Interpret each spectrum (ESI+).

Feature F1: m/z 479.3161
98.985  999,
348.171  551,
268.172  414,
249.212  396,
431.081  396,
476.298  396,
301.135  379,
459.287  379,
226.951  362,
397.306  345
Best ion formula, uncertain: C24H48O7P+. This scan alone may not settle the call. It comes off at 10.4 min.

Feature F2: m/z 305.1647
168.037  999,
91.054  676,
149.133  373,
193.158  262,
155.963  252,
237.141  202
Low-mass fragments fit 149.133 C11H17+, 91.054 C7H7+. It comes off at 10.4 min.

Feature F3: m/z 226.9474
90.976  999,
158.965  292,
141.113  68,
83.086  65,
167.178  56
Reads as inorganic or metal-containing ion. This scan alone may not settle the call. It comes off at 10.4 min.

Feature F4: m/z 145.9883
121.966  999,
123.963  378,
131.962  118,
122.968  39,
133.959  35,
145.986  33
Reads as inorganic or metal-containing ion. It comes off at 10.4 min.

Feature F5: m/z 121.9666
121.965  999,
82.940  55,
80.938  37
Reads as inorganic or metal-containing ion. It comes off at 10.4 min.

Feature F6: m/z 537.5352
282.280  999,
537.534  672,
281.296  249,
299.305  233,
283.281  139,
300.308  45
[M+H]+ of C34H68N2O2; a weak lead is N-[2-(hexadecanoylamino)ethyl]hexadecanamide, CCCCCCCCCCCCCCCC(=O)NCCNC(=O)CCCCCCCCCCCCCCC or something close to it. Likely class: Fatty Acyls. It comes off at 10.5 min.
Peak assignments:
- 537.534 precursor
- 299.305 C18H39N2O+
- 282.280 C18H36NO+
- 281.296 C18H37N2+
Possible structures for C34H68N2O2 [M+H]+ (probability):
- N-[2-(hexadecanoylamino)ethyl]hexadecanamide, CCCCCCCCCCCCCCCC(=O)NCCNC(=O)CCCCCCCCCCCCCCC: 68%
- none of these: 32%

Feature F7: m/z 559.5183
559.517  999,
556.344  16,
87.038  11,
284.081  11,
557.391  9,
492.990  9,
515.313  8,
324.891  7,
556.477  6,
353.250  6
Best ion formula, uncertain: C34H68N2NaO2+. Another ion of the same compound would help confirm this. It comes off at 10.5 min.

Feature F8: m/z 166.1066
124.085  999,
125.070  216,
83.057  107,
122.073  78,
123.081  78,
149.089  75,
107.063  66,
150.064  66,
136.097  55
Low-mass fragments fit 136.097 C5H14NO3+. It comes off at 10.5 min.

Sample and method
Source: Homo sapiens
MS platform: maXis
Preparation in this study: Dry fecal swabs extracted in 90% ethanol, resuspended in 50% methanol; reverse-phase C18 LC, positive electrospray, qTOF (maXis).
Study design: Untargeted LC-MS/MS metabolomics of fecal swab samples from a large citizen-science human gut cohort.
Clinical group: unhealthy (not otherwise specified)
Extract: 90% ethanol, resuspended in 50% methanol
Material: feces
Study: AmericanGut3K dataset
Accession: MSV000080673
